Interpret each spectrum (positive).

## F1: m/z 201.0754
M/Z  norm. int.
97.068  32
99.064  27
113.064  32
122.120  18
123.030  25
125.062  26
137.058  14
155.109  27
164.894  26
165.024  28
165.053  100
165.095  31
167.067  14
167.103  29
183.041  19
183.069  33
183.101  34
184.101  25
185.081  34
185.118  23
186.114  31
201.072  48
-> Ion formula probably C9H13O5+. Much of the strong signal is not assigned to this ion. RT = 114 s

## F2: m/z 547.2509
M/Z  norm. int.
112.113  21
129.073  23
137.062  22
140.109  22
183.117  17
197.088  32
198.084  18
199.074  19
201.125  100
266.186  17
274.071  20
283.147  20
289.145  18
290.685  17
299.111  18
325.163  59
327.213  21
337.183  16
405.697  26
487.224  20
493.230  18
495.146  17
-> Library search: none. No formula scored well. Small ions: 140.109 C8H14NO+, 112.113 C7H14N+. RT = 130 s

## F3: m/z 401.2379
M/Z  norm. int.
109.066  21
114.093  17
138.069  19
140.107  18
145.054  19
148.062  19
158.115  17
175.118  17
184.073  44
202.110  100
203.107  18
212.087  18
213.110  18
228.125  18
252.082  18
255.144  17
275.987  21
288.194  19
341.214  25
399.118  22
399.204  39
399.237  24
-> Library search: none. No formula scored well. Neutral losses: C2H4O2 to 341.214. RT = 130 s

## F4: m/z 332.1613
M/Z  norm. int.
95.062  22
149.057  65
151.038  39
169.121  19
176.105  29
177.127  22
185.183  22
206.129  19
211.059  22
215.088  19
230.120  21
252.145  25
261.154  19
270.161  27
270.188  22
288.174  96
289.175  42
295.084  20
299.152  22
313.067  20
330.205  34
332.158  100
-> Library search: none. No formula scored well. Neutral losses: CO2 to 288.174. Small ions: 95.062 C5H7N2+. RT = 147 s

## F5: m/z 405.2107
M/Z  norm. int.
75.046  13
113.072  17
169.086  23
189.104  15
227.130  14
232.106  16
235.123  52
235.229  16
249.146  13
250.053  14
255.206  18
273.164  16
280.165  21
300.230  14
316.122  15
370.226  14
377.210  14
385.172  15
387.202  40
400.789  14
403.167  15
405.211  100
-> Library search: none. No formula scored well. Neutral losses: H2O to 387.202. Small ions: 113.072 C5H9N2O+, 75.046 C3H7O2+. RT = 174 s

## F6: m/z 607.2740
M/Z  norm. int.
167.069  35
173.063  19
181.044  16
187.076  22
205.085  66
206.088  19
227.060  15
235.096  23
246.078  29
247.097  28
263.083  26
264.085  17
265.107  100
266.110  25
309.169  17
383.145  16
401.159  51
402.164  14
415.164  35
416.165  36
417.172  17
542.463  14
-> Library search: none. No formula scored well. RT = 187 s

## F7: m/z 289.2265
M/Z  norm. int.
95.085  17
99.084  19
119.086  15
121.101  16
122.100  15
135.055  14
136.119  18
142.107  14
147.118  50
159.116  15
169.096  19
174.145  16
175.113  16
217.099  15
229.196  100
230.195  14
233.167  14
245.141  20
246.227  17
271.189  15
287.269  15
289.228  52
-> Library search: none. Formula candidates: C18H29N2O+ 0.29. RT = 261 s

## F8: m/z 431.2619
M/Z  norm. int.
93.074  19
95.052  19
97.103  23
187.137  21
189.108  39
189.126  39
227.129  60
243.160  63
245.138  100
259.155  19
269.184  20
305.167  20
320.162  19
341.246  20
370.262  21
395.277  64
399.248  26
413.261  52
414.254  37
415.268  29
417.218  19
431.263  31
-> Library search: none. No formula scored well. Small ions: 97.103 C7H13+. RT = 281 s

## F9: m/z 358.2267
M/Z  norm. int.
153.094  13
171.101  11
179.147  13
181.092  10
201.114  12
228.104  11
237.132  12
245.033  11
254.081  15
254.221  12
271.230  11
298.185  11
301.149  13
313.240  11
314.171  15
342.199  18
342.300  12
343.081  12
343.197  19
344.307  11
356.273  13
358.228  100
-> Ion formula probably C24H28N3+. Much of the strong signal is not assigned to this ion. RT = 298 s

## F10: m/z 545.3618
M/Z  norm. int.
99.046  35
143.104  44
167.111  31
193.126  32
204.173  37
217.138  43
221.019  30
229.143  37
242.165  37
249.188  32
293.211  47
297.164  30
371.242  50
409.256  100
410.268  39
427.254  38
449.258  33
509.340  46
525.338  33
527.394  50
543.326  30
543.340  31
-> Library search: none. No formula scored well. Neutral losses: 2 H2O to 509.340. Small ions: 99.046 C5H7O2+. RT = 300 s

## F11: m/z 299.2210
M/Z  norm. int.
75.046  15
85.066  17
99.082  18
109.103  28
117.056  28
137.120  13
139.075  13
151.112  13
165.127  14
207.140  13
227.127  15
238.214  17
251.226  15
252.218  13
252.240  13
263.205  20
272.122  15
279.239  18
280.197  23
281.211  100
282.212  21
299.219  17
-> Ion formula probably C17H31O4+. RT = 317 s

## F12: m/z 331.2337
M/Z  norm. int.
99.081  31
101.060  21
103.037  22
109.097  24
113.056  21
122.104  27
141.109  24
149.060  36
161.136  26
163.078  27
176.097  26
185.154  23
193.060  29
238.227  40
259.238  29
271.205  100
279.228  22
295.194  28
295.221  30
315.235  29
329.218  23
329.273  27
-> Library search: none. No formula scored well. Small ions: 103.037 C4H7O3+. RT = 342 s

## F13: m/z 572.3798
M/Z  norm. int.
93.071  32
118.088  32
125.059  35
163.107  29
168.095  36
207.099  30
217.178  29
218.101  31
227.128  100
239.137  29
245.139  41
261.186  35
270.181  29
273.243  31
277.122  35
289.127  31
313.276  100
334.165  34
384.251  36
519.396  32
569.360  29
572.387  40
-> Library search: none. Formula candidates: C30H54NO9+ 0.28. Small ions: 93.071 C7H9+. RT = 349 s

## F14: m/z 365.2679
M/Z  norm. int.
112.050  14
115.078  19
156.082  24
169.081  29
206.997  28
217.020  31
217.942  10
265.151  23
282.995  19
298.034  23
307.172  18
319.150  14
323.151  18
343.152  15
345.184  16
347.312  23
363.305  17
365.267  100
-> Ion formula probably C20H38NaO4+. Another ion of the same compound would help confirm this. Much of the strong signal is not assigned to this ion. RT = 422 s

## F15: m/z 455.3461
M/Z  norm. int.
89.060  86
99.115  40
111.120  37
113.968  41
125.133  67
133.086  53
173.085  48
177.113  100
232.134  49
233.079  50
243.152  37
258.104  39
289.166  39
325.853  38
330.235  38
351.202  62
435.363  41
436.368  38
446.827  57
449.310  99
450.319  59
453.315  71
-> Ion formula probably C30H47O3+. This spectrum alone may not be enough to confirm it. Much of the strong signal is not assigned to this ion. RT = 430 s

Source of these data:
Sample origin: Homo sapiens
Acquired on: maXis
Preparation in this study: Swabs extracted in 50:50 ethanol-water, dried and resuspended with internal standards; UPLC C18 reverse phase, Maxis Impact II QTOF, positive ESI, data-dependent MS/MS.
Sample metadata: clinical group: healthy; material: skin swab, chest; time: Week 11; method: reverse phase C18, positive ESI, Maxis Impact II
Project: Lululemon clothes study
